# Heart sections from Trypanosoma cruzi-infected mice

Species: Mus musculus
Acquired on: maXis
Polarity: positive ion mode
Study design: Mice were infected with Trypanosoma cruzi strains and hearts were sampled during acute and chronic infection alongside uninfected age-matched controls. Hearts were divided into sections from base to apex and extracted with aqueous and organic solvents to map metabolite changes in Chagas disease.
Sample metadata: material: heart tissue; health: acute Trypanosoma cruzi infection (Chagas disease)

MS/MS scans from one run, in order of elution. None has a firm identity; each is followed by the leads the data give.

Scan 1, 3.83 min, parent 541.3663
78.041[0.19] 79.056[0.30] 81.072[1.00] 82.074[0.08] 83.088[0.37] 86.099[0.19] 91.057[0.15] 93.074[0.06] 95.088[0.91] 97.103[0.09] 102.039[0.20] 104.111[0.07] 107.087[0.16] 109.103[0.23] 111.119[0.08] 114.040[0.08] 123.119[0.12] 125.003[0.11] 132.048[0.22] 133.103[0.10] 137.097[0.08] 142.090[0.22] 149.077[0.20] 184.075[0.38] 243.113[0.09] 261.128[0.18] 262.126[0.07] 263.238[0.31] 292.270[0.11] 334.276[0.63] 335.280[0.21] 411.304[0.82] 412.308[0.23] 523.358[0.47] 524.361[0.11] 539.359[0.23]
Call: Mass differences fit H2O to 523.358. By mass alone: 107.087 C8H11+, 97.103 C7H13+.

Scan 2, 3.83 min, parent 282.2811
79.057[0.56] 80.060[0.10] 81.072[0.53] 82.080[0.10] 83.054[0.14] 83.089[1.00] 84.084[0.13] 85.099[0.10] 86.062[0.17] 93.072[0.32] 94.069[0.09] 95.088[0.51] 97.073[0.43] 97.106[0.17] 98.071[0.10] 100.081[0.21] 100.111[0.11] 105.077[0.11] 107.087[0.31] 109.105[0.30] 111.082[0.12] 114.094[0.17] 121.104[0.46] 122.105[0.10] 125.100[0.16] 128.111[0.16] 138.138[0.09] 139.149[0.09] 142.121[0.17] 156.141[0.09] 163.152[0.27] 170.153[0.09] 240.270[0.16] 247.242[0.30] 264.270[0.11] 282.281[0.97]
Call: Ion formula probably C18H36NO+. Some main peaks are unassigned, so the spectrum may be mixed.

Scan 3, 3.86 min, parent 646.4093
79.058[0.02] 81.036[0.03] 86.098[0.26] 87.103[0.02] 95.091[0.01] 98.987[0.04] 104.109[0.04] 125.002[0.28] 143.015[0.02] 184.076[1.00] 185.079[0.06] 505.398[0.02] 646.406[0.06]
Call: Ion formula probably C33H61NO9P+.

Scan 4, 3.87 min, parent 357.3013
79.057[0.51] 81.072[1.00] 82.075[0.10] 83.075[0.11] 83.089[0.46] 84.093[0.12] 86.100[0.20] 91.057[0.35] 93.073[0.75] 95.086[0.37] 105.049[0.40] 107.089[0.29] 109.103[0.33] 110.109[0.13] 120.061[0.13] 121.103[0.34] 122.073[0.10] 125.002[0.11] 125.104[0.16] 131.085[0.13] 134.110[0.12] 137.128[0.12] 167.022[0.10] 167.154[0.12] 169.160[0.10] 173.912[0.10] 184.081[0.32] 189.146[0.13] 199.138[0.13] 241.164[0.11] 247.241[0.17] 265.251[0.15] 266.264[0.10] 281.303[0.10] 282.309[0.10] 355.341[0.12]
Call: Ion formula probably C21H41O4+. Some main peaks are unassigned, so the spectrum may be mixed.

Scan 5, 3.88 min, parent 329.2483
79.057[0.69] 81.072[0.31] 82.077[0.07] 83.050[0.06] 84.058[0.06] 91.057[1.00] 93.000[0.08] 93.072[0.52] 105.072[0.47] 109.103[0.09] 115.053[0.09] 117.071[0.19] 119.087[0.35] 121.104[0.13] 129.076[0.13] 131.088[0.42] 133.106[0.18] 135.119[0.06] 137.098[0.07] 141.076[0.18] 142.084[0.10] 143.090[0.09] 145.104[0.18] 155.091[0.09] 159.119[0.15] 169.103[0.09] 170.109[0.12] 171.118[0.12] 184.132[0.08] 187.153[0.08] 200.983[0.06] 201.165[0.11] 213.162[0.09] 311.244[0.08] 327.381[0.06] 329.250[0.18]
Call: The ion is C22H33O2+. Some main peaks are unassigned, so the spectrum may be mixed.

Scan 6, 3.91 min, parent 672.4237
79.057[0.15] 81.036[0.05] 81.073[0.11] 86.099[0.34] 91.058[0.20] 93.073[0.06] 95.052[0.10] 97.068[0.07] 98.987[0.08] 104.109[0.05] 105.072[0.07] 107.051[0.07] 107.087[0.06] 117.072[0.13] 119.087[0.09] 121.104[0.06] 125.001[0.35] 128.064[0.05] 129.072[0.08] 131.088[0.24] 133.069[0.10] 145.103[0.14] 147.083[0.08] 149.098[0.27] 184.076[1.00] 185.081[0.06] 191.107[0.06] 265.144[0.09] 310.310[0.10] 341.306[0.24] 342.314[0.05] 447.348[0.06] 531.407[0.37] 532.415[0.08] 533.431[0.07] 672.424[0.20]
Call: Ion formula probably C35H63NO9P+.

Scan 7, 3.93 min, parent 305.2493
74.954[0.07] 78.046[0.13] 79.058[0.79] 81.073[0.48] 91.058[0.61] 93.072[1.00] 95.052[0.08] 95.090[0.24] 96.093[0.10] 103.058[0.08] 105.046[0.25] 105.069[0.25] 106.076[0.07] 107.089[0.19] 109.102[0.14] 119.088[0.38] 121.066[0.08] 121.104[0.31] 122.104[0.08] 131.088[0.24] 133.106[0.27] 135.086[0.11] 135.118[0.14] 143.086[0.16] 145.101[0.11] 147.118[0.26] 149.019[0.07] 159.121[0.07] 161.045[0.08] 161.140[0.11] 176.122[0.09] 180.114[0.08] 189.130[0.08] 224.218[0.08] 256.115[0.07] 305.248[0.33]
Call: The ion is C20H33O2+. Some main peaks are unassigned, so the spectrum may be mixed.

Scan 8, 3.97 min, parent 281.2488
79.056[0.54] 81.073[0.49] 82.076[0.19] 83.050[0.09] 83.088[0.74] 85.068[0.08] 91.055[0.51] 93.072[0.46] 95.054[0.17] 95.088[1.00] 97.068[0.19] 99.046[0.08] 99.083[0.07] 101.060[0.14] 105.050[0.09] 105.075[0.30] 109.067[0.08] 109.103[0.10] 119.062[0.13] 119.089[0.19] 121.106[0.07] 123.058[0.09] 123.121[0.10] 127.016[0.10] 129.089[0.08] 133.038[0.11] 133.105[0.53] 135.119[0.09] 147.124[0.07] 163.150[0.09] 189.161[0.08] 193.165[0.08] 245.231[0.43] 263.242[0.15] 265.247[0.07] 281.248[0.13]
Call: The ion is C18H33O2+. Some main peaks are unassigned, so the spectrum may be mixed.

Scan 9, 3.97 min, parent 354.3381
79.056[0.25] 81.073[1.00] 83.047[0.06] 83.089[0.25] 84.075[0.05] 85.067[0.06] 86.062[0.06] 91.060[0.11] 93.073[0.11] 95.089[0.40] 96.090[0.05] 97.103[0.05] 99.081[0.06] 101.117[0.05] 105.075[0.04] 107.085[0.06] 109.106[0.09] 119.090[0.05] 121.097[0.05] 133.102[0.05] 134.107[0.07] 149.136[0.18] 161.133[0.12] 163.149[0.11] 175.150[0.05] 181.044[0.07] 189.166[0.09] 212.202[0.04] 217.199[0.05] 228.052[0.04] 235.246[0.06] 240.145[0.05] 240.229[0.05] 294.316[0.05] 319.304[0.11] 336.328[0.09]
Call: The ion is C22H44NO2+. Some main peaks are unassigned, so the spectrum may be mixed.

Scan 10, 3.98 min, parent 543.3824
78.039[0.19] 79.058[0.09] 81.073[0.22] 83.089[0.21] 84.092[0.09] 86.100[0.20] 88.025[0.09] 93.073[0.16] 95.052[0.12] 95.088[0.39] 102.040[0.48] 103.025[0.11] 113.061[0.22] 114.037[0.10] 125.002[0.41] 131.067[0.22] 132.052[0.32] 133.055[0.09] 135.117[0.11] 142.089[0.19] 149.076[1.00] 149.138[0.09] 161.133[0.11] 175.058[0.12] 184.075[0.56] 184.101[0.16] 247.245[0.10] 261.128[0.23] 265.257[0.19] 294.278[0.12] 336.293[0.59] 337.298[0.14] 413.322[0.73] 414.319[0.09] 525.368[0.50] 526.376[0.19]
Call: Mass differences fit H2O to 525.368. By mass alone: 161.133 C12H17+, 135.117 C10H15+, 113.061 C6H9O2+.

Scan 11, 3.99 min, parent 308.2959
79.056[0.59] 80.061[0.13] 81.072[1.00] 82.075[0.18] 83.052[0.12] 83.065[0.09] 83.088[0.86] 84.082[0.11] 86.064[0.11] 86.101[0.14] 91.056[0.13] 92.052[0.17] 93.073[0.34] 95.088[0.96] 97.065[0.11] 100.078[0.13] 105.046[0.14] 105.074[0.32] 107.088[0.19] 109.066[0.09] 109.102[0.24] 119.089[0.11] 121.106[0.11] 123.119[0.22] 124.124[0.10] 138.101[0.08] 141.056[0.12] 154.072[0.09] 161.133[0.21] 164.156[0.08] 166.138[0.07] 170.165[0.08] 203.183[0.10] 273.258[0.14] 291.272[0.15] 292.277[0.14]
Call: Ion formula probably C20H38NO+. Some main peaks are unassigned, so the spectrum may be mixed.

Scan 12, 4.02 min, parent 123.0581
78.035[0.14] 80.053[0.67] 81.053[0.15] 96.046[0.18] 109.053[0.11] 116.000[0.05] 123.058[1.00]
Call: Mass differences fit HNCO to 80.053. By mass alone: 96.046 C5H6NO+.

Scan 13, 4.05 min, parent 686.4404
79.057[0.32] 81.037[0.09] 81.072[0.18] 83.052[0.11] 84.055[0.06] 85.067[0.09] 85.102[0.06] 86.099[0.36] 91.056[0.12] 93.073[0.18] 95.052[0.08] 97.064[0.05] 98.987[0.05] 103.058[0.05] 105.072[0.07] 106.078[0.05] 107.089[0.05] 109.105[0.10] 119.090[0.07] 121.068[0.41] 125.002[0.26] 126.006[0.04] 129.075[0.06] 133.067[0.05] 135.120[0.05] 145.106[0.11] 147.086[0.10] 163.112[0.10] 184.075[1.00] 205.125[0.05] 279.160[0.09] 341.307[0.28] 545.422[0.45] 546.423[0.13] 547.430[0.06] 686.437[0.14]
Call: Ion formula probably C36H65NO9P+. Likely class: Glycerophospholipids. A better scan would help confirm this.

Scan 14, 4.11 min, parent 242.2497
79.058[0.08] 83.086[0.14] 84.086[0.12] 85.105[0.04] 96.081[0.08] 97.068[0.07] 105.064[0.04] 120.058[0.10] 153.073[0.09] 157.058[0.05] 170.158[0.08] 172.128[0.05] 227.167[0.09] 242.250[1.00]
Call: Ion formula probably C15H32NO+. A better scan would help confirm this.

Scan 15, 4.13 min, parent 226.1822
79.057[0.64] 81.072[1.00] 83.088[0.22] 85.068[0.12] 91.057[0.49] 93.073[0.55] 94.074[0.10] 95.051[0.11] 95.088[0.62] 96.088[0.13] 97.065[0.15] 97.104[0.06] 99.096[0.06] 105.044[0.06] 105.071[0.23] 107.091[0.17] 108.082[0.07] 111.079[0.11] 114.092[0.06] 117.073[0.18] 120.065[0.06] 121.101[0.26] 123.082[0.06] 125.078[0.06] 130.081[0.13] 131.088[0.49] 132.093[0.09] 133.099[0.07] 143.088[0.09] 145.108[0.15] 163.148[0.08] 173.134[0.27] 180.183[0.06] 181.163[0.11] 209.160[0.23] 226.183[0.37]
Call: The ion is C13H24NO2+. A better scan would help confirm this. Some main peaks are unassigned, so the spectrum may be mixed.

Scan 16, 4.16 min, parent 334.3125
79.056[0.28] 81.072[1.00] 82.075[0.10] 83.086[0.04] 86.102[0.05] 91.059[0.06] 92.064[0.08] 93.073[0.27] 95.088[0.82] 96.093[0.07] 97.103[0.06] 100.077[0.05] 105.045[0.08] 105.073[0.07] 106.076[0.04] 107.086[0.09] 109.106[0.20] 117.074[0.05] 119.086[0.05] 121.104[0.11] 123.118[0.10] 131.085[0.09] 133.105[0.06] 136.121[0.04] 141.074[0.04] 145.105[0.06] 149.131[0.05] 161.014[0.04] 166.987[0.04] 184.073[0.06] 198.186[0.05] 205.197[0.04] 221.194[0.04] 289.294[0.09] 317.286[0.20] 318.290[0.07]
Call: Ion formula probably C22H40NO+. Some main peaks are unassigned, so the spectrum may be mixed.
